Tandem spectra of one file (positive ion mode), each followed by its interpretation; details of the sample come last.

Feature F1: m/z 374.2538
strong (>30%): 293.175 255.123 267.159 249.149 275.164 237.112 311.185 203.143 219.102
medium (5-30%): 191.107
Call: Likely calcium adduct ion: CaC14H39N4O3Na+. Observed at 5.1 min.

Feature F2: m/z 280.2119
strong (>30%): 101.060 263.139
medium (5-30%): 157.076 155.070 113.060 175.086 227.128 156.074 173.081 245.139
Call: Likely formula C13H26O5 ([M+NH4]+, ion C13H30NO5+). Observed at 5.1 min.
Peak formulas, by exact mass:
m/z 101.060 C5H9O2+
m/z 113.060 C6H9O2+

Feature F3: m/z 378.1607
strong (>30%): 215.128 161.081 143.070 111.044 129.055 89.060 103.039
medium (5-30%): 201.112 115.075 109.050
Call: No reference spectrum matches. Tentative formulas, best first: C12H28NO12+ 0.86. The first would be C12H24O12 as [M+NH4]+. Assuming C12H28NO12+: fragments: 215.128 C11H19O4+, 201.112 C10H17O4+, 161.081 C7H13O4+, 143.070 C7H11O3+, 129.055 C6H9O3+, 115.075 C6H11O2+, 111.044 C6H7O2+, 109.050 C3H9O4+, 103.039 C4H7O3+, 89.060 C4H9O2+. Observed at 5.1 min.

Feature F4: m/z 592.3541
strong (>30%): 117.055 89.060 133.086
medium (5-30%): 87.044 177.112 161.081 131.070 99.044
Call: [M+NH4]+ of C25H50O14, probably COC(=O)COCCOCCOCCOCCOCCOCCOCCOCCOCCOCCOCCO. Likely class: Carboxylic acids and derivatives. Observed at 5.2 min.
Peak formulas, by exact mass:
m/z 87.044 C4H7O2+
m/z 89.060 C4H9O2+ (*CCOCCO)
m/z 99.044 C5H7O2+
m/z 117.055 C5H9O3+
m/z 131.070 C6H11O3+
m/z 133.086 C6H13O3+ (*CCOCCOCCO)
m/z 161.081 C7H13O4+
m/z 177.112 C8H17O4+ (*CCOCCOCCOCCO)
Possible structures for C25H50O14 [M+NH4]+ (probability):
0.73 COC(=O)COCCOCCOCCOCCOCCOCCOCCOCCOCCOCCOCCO
0.27 other

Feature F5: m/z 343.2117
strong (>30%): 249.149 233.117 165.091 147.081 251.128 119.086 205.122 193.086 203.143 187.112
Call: Tentative composition C18H31O6+. Observed at 5.3 min.
Peak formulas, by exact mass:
m/z 119.086 C9H11+
m/z 147.081 C10H11O+
m/z 165.091 C10H13O2+
m/z 187.112 C13H15O+
m/z 249.149 C15H21O3+ loss of C3H10O3

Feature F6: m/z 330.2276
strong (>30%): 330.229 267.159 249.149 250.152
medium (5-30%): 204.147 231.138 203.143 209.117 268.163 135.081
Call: Likely formula C17H28O5 ([M+NH4]+, ion C17H32NO5+). Observed at 5.4 min.
Peak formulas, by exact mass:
m/z 135.081 C9H11O+
m/z 203.143 C14H19O+
m/z 231.138 C15H19O2+ loss of C2H13NO3
m/z 249.149 C15H21O3+ loss of C2H11NO2
m/z 267.159 C15H23O4+ loss of C2H9NO
m/z 330.229 precursor

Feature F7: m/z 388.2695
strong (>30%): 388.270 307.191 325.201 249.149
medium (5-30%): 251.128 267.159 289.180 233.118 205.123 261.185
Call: Tentative composition C20H38NO6+. Observed at 5.4 min.
Peak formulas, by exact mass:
m/z 205.123 C13H17O2+
m/z 261.185 C17H25O2+
m/z 289.180 C18H25O3+ loss of C2H13NO3
m/z 307.191 C18H27O4+ loss of C2H11NO2
m/z 325.201 C18H29O5+ loss of C2H9NO
m/z 388.270 precursor

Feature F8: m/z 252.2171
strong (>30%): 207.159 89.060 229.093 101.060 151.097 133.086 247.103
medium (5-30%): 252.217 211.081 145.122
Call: Tentative composition C12H30NO4+. Observed at 5.4 min.
Peak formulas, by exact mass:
m/z 89.060 C4H9O2+
m/z 101.060 C5H9O2+
m/z 133.086 C6H13O3+
m/z 151.097 C6H15O4+
m/z 207.159 C10H23O4+ loss of C2H7N
m/z 252.217 precursor

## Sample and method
Source given for the study: environmental samples
Instrument: Q Exactive
Study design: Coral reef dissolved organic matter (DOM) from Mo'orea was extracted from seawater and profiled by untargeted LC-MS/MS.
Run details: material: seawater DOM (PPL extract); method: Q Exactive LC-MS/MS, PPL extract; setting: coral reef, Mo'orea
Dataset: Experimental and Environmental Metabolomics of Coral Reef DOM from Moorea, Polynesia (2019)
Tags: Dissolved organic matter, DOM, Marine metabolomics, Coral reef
